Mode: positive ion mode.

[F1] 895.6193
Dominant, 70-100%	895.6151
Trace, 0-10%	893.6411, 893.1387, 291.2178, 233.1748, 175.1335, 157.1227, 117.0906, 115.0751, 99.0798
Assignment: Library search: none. No confident formula. By mass alone: 157.1227 C9H17O2+, 117.0906 C6H13O2+, 115.0751 C6H11O2+. tR 8.7 min.

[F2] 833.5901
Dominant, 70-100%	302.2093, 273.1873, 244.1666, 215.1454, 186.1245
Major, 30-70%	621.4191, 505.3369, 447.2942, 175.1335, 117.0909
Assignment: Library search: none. No confident formula. By mass alone: 117.0909 C6H13O2+. tR 8.6 min.

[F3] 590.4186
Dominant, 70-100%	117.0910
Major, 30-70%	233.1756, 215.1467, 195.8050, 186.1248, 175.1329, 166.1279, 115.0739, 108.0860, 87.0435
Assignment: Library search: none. No confident formula. By mass alone: 117.0910 C6H13O2+, 87.0435 C4H7O2+. tR 8.7 min.

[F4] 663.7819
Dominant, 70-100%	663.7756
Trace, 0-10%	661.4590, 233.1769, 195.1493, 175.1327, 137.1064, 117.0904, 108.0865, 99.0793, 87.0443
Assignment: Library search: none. No confident formula. By mass alone: 137.1064 C8H13N2+, 87.0443 C4H7O2+. tR 8.6 min.

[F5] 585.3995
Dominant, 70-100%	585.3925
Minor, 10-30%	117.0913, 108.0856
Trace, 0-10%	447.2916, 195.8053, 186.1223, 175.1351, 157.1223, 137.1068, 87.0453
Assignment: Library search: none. No confident formula. By mass alone: 157.1223 C9H17O2+, 137.1068 C8H13N2+, 117.0913 C6H13O2+. tR 8.6 min.

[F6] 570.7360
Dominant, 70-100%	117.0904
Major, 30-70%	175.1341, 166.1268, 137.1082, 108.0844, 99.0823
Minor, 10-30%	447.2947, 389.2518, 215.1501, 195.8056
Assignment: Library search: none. No confident formula. tR 8.6 min.

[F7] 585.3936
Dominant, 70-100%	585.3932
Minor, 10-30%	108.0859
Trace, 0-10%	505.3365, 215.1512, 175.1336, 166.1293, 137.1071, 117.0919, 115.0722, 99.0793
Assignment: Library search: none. No confident formula. By mass alone: 137.1071 C8H13N2+. tR 8.6 min.

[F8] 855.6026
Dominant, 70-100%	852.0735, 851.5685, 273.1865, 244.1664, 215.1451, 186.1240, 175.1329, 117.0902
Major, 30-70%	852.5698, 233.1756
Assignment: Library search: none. No confident formula. tR 8.6 min.

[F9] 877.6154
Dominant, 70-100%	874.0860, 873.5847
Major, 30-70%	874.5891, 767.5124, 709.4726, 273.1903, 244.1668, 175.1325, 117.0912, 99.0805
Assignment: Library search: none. No confident formula. By mass alone: 117.0912 C6H13O2+, 99.0805 C6H11O+. tR 8.5 min.

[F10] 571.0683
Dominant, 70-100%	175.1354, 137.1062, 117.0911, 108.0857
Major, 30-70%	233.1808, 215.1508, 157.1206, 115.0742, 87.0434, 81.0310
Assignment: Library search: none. No confident formula. By mass alone: 117.0911 C6H13O2+, 87.0434 C4H7O2+. tR 8.6 min.

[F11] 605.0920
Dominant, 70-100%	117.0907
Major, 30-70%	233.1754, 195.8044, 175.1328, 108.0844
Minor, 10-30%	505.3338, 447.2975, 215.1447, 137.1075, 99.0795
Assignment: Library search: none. No confident formula. By mass alone: 137.1075 C8H13N2+, 117.0907 C6H13O2+. tR 8.7 min.

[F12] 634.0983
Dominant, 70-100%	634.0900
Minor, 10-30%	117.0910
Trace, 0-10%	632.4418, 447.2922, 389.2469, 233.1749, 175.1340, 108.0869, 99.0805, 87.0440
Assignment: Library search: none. No confident formula. By mass alone: 117.0910 C6H13O2+, 99.0805 C6H11O+, 87.0440 C4H7O2+. tR 8.6 min.

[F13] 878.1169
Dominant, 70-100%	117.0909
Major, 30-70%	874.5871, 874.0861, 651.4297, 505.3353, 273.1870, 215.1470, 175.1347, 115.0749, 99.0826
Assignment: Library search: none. No confident formula. By mass alone: 117.0909 C6H13O2+. tR 8.5 min.

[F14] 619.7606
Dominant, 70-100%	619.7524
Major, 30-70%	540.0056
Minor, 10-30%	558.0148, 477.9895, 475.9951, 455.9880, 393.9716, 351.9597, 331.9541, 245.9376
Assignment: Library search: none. No confident formula. tR 8.7 min.

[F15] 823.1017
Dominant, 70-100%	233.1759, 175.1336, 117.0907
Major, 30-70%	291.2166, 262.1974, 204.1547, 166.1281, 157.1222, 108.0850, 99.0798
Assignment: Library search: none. No confident formula. By mass alone: 157.1222 C9H17O2+, 117.0907 C6H13O2+. tR 8.6 min.

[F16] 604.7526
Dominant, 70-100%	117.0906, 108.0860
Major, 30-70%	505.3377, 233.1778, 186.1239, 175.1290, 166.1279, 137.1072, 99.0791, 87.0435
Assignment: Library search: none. No confident formula. By mass alone: 137.1072 C8H13N2+, 87.0435 C4H7O2+. tR 8.7 min.

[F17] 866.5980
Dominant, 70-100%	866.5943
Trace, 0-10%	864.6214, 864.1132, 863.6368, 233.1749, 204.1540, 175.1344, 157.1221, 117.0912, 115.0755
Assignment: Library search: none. No confident formula. By mass alone: 157.1221 C9H17O2+, 117.0912 C6H13O2+, 115.0755 C6H11O2+. tR 8.5 min.

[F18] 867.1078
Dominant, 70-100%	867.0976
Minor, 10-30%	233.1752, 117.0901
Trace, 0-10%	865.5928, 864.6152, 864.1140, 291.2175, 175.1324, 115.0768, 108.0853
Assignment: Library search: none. No confident formula. tR 8.5 min.

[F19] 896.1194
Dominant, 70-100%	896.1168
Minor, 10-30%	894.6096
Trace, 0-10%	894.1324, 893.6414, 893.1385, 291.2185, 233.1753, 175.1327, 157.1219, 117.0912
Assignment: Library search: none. No confident formula. By mass alone: 157.1219 C9H17O2+, 117.0912 C6H13O2+. tR 8.7 min.

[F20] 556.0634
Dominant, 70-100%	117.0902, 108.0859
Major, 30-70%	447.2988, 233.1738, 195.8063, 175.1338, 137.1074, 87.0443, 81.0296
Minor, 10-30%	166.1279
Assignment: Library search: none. No confident formula. By mass alone: 137.1074 C8H13N2+, 87.0443 C4H7O2+. tR 8.6 min.

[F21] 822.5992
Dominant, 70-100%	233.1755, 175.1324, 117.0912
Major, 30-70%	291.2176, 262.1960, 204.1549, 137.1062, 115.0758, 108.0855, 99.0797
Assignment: Best ion formula, uncertain: C47H85NO8P+. tR 8.6 min.
Peak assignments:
99.0797: C6H11O+
115.0758: C6H11O2+
117.0912: C6H13O2+
175.1324: C9H19O3+
291.2176: C18H29NO2+•

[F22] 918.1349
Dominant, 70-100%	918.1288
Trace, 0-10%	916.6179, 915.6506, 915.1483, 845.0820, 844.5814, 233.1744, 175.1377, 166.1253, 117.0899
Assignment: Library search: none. No confident formula. tR 8.6 min.

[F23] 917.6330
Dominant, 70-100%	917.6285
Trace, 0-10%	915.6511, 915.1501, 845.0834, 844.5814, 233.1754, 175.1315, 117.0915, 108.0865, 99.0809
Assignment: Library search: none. No confident formula. By mass alone: 117.0915 C6H13O2+, 99.0809 C6H11O+. tR 8.6 min.

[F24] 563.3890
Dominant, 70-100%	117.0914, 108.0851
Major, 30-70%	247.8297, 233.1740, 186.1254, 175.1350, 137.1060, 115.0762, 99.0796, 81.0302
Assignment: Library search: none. No confident formula. By mass alone: 117.0914 C6H13O2+. tR 8.7 min.

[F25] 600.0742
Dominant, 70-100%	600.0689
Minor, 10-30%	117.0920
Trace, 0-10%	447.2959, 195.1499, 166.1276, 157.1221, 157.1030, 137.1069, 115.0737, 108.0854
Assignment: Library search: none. No confident formula. By mass alone: 157.1221 C9H17O2+, 137.1069 C8H13N2+. tR 8.5 min.

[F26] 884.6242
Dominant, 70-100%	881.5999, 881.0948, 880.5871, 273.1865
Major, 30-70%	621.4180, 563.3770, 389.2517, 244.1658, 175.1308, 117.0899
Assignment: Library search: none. No confident formula. tR 8.7 min.

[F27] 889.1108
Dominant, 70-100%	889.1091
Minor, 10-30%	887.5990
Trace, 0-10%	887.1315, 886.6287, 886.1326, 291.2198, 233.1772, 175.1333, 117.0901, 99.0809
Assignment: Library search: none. No confident formula. By mass alone: 99.0809 C6H11O+. tR 8.5 min.

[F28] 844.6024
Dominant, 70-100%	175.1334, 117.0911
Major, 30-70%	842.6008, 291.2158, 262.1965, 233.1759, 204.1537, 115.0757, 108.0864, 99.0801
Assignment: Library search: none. No confident formula. By mass alone: 117.0911 C6H13O2+, 115.0757 C6H11O2+, 99.0801 C6H11O+. tR 8.6 min.

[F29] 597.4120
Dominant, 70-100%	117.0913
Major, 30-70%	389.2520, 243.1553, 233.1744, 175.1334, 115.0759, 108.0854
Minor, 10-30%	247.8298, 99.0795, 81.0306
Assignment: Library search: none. No confident formula. By mass alone: 117.0913 C6H13O2+, 115.0759 C6H11O2+. tR 8.7 min.

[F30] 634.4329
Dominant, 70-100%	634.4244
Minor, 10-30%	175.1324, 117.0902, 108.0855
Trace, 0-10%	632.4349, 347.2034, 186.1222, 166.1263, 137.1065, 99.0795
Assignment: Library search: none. No confident formula. By mass alone: 137.1065 C8H13N2+. tR 8.6 min.

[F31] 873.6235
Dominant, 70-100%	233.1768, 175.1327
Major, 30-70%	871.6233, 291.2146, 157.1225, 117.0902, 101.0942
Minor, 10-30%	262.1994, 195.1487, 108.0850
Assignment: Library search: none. No confident formula. By mass alone: 157.1225 C9H17O2+. tR 8.7 min.

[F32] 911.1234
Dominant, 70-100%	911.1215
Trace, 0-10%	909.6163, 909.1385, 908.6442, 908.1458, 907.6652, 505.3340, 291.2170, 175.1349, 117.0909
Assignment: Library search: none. No confident formula. By mass alone: 117.0909 C6H13O2+. tR 8.5 min.

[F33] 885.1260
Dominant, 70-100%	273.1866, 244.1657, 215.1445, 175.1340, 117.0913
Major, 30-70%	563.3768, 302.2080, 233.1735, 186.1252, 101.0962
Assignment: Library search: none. No confident formula. By mass alone: 117.0913 C6H13O2+, 101.0962 C6H13O+. tR 8.7 min.

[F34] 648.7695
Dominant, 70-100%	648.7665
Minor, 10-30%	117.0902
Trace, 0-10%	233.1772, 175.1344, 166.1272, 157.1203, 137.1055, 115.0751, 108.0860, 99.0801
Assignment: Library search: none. No confident formula. By mass alone: 115.0751 C6H11O2+, 99.0801 C6H11O+. tR 8.6 min.
